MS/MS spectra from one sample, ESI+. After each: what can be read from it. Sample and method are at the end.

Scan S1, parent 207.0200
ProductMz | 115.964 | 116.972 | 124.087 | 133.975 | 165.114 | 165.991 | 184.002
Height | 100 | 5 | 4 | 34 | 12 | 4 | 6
Likely inorganic or metal-containing ion. A better scan would help confirm this. Retention 7.2 min.

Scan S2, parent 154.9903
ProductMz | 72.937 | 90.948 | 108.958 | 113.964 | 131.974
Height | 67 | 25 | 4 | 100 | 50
Likely inorganic or metal-containing ion. Retention 7.2 min.

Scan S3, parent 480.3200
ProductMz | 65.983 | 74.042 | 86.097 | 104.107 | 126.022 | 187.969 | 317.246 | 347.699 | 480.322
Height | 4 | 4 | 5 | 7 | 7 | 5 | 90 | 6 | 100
Fragments with one fitting formula: 104.107 C5H14NO+, 86.097 C5H12N+. No confident formula. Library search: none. Retention 7.2 min.

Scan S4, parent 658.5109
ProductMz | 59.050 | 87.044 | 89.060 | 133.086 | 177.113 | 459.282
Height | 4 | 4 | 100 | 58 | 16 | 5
Peaks explained: 459.282 C20H43O11+, 177.113 C8H17O4+, 133.086 C6H13O3+, 89.060 C4H9O2+. Likely formula C33H68O11 ([M+NH4]+, ion C33H72NO11+). Likely class: Organooxygen compounds. Retention 7.3 min.
Chance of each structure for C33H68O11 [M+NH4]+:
  23% C13-Alcohol-10-ethoxylate, CCCCCCCCCCCCCOCCOCCOCCOCCOCCOCCOCCOCCOCCOCCO
  20% CCCCCCCCCCCC(C)OCCOCCOCCOCCOCCOCCOCCOCCOCCOCCO
  5% CC(C)CCCCCCCCCCOCCOCCOCCOCCOCCOCCOCCOCCOCCOCCO
  52% none of these

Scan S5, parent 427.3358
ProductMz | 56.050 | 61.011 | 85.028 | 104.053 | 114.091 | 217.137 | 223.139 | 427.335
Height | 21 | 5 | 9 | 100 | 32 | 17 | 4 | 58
Tentative composition C24H47N2O2S+. Another ion of the same compound would help confirm this. Retention 7.3 min.

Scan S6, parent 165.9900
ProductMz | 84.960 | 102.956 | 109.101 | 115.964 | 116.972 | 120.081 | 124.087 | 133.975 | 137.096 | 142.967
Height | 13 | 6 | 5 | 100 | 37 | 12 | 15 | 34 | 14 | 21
Likely inorganic or metal-containing ion. Retention 7.1 min.

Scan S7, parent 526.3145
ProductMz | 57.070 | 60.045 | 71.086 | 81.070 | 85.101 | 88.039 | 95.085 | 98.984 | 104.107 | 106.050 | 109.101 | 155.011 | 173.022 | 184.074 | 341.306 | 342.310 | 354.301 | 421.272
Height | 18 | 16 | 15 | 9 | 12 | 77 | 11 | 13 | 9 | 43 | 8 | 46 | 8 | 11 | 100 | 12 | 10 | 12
A weak lead: LPS 18:0, C24H48NO9P, [M+H]+. Retention 7.2 min.

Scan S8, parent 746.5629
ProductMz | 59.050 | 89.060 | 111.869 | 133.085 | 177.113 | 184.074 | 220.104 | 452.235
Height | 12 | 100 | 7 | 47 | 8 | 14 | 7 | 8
Assigned ions: 133.085 C6H13O3+, 89.060 C4H9O2+. Likely formula C37H76O13 ([M+NH4]+, ion C37H80NO13+). Retention 7.2 min.
Chance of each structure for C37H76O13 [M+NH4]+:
  46% CCCCCCCCCCCCCOCCOCCOCCOCCOCCOCCOCCOCCOCCOCCOCCOCCO
  4% CC(C)CCCCCCCCCCOCCOCCOCCOCCOCCOCCOCCOCCOCCOCCOCCOCCO
  50% none of these

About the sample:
Source: Mus musculus
MS platform: Q Exactive
Study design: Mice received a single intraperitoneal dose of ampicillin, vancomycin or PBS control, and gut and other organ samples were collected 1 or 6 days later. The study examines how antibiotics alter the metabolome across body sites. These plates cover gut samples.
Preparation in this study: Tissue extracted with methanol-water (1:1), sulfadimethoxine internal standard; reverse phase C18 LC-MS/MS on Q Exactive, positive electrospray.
Extract: methanol-water (1:1)
Method: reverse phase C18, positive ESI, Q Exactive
Material: caecum
Title: ABX 3D Mouse Plates 1-16
